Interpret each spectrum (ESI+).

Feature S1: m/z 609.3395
57.0682 12
71.0860 100 C5H11+
81.0707 12 C6H9+
95.0843 17
123.1175 56 C9H15+
123.1608 3
177.1265 10 C12H17O+
311.2967 16
334.2248 7
Annotation: Ion formula probably C34H50NaO8+. This scan alone may not settle the call. It comes off at 650 s.

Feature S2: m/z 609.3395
67.0532 10
71.0854 24 C5H11+
107.0839 11
216.0825 11
268.2963 6
292.2649 10
308.2884 9
389.2495 7
424.2959 8
609.3377 100 precursor
Annotation: Ion formula probably C34H50NaO8+. This scan alone may not settle the call. It comes off at 654 s.

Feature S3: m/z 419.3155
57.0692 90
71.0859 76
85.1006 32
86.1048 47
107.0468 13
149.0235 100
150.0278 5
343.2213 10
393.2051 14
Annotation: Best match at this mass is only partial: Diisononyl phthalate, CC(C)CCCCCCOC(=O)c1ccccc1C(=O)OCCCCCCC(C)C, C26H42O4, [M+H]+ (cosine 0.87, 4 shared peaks). Ranked ion formulas (unconfirmed): C26H43O4+, score 0.78. The first would be C26H42O4 as [M+H]+. Under C26H43O4+: peaks explained: 149.0235 C8H5O3+, 85.1006 C6H13+, 71.0859 C5H11+, 57.0692 C4H9+. It comes off at 648 s.

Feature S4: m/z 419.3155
57.0705 67 C4H9+
71.0854 100 C5H11+
85.1005 45 C6H13+
86.1038 8
89.0648 12
121.0911 7
131.0860 8 C10H11+
149.0242 69 C8H5O3+
150.0259 23
251.1800 11
262.0773 4
283.2611 22
Annotation: C26H43O4+; most likely C26H42O4 as [M+H]+. No structure assigned. Likely class: Benzene and substituted derivatives. This scan alone may not settle the call. It comes off at 652 s.

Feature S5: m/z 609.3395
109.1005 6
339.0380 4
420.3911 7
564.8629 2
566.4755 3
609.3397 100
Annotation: Ion formula probably C34H50NaO8+. This scan alone may not settle the call. It comes off at 650 s.

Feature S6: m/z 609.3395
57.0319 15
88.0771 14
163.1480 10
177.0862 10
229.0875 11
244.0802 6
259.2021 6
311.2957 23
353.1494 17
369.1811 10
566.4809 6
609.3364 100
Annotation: Ion formula probably C34H50NaO8+. This scan alone may not settle the call. It comes off at 649 s.

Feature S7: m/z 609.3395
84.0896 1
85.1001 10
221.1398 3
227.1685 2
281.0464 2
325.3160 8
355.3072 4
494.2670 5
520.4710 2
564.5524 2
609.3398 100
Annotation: Ion formula probably C34H50NaO8+. This scan alone may not settle the call. It comes off at 652 s.

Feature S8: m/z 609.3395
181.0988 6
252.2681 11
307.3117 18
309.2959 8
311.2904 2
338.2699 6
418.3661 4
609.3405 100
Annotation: Ion formula probably C34H50NaO8+. This scan alone may not settle the call. It comes off at 651 s.

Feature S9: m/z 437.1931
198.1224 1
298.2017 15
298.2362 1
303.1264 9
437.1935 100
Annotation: Ion formula probably C24H30NaO6+. This scan alone may not settle the call. It comes off at 654 s.

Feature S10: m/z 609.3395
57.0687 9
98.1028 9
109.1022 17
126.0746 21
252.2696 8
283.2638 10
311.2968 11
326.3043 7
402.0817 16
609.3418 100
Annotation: Ion formula probably C34H50NaO8+. This scan alone may not settle the call. It comes off at 650 s.

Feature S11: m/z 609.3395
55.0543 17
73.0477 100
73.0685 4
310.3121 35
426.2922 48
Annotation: Ion formula probably C34H50NaO8+. This scan alone may not settle the call. Some main peaks are unassigned, so the spectrum may be mixed. It comes off at 653 s.

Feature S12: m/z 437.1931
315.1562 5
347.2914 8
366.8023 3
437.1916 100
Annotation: Ion formula probably C24H30NaO6+. It comes off at 653 s.

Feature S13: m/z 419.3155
57.0704 100 C4H9+
71.0861 10 C5H11+
121.0264 25
149.0228 15 C8H5O3+
187.0497 5
Annotation: C26H43O4+; most likely C26H42O4 as [M+H]+. No structure assigned. Likely class: Benzene and substituted derivatives. It comes off at 652 s.
Structure candidates for C26H42O4 [M+H]+, most likely first: Diisononyl phthalate, CC(C)CCCCCCOC(=O)c1ccccc1C(=O)OCCCCCCC(C)C, p=25%; CC(C)CCCCCCCCOC(=O)c1ccccc1C(=O)OCCCCC(C)C, p=9%; CC(C)CCCCCCCOC(=O)c1ccccc1C(=O)OCCCCCC(C)C, p=7%; Bis(3,5,5-trimethylhexyl) phthalate, CC(CCOC(=O)c1ccccc1C(=O)OCCC(C)CC(C)(C)C)CC(C)(C)C, p=5%; Octyl decyl phthalate, CCCCCCCCCCOC(=O)c1ccccc1C(=O)OCCCCCCCC, p=4%; other, p=50%

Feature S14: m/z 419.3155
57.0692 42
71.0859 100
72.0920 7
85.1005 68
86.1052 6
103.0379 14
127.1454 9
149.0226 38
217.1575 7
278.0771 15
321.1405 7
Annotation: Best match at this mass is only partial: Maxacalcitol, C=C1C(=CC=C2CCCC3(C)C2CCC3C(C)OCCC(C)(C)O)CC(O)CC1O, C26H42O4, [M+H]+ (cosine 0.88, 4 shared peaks). Ranked ion formulas (unconfirmed): C26H43O4+, score 0.81. The first would be C26H42O4 as [M+H]+. Under C26H43O4+: fragments: 217.1575 C15H21O+, 149.0226 C8H5O3+, 103.0379 C4H7O3+, 85.1005 C6H13+, 71.0859 C5H11+, 57.0692 C4H9+. It comes off at 653 s.

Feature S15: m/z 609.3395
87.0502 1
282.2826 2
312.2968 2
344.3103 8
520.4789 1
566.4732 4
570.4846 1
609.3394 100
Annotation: Ion formula probably C34H50NaO8+. This scan alone may not settle the call. It comes off at 655 s.

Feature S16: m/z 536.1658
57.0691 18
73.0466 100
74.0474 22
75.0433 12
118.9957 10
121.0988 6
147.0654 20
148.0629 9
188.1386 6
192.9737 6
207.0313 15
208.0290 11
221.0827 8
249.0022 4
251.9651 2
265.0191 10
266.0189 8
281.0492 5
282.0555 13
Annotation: Likely siloxane background ion. It comes off at 647 s.

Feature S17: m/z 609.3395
57.0690 88 C4H9+
71.0851 90 C5H11+
85.0627 72
107.0835 90
123.0790 100 C6H9N3+•
123.1167 97 C9H15+
174.1296 69
440.4267 31
Annotation: Ion formula probably C32H45N6O6+. It comes off at 651 s.
Structure candidates for C32H44N6O6 [M+H]+, most likely first: COc1cc(Nc2c(C#N)cc([N+](=O)[O-])cc2C#N)c(NC(=O)CC(C)CC(C)(C)C)cc1N(CCCCO)CCCCO, p=43%; other, p=57%

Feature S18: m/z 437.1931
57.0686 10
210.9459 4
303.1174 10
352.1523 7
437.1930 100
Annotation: Ion formula probably C24H30NaO6+. This scan alone may not settle the call. It comes off at 650 s.

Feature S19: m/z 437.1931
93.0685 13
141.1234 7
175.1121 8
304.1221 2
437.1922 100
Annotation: Ion formula probably C24H30NaO6+. This scan alone may not settle the call. It comes off at 651 s.

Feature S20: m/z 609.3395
55.0542 7 C4H7+
60.0442 12
69.0691 17 C5H9+
109.1019 12 C8H13+
173.1356 1
307.3110 3
314.3450 7
340.3499 4
609.3395 100 precursor
Annotation: [M+Na]+ of C34H50O8; best candidate, uncertain: Cc1cc(CCC(=O)OCCOCCOCCOC(=O)CCc2cc(C)c(O)c(C(C)(C)C)c2)cc(C(C)(C)C)c1O. Likely class: Benzene and substituted derivatives. Another ion of the same compound would help confirm this. It comes off at 653 s.

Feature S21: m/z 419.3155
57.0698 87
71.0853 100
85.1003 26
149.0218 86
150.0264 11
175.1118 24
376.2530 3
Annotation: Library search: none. No confident formula. Low-mass fragments fit 85.1003 C6H13+, 71.0853 C5H11+, 57.0698 C4H9+. It comes off at 648 s.

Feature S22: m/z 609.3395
109.1007 9 C8H13+
221.0824 8
355.2975 3
408.3345 8 C27H45NaO+•
496.2635 4
609.3376 100 precursor
Annotation: Ion formula probably C34H50NaO8+. This scan alone may not settle the call. It comes off at 649 s.

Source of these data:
Source: Tunicata
MS platform: 6545 Q-TOF LC/MS
Preparation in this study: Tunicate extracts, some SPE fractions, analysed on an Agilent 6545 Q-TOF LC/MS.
Method: Agilent 6545 Q-TOF LC/MS
Material: tunicate
Dataset: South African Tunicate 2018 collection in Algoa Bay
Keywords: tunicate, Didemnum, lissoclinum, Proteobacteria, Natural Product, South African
